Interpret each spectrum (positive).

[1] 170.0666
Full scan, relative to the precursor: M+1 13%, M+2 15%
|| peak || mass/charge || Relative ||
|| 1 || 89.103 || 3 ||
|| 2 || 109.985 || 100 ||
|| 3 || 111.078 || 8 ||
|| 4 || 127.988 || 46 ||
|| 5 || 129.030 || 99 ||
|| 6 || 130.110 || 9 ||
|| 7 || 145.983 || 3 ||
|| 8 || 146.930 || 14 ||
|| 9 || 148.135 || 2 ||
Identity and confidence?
Likely magnesium adduct ion: MgC7H11N2Na+. A better scan would help confirm this. Estimated probability 0.72. tR 5.0 min. Energy setting: 35.

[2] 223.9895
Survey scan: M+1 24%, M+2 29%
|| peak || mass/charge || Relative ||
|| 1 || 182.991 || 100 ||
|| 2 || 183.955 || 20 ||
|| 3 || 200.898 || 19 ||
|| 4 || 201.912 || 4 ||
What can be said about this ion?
Reads as inorganic or metal-containing ion. A better scan would help confirm this. Estimated probability 0.78. tR 5.0 min. Energy setting: 35.

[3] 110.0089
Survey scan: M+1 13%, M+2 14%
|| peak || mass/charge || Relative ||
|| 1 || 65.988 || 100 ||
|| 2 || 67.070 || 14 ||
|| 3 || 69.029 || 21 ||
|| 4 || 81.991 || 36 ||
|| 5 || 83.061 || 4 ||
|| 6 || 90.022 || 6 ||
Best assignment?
Reads as inorganic or metal-containing ion. A better scan would help confirm this. Estimated probability 0.78. tR 5.0 min. Energy setting: 35.

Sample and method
Listed for the study as a whole: Jatropha curcas, blank sample
MS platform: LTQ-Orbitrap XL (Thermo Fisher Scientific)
This injection: organism: Jatropha curcas; tissue: fruit; dev stage: stage 3; isolate: KDRI2022_SE15_JC0003
Title: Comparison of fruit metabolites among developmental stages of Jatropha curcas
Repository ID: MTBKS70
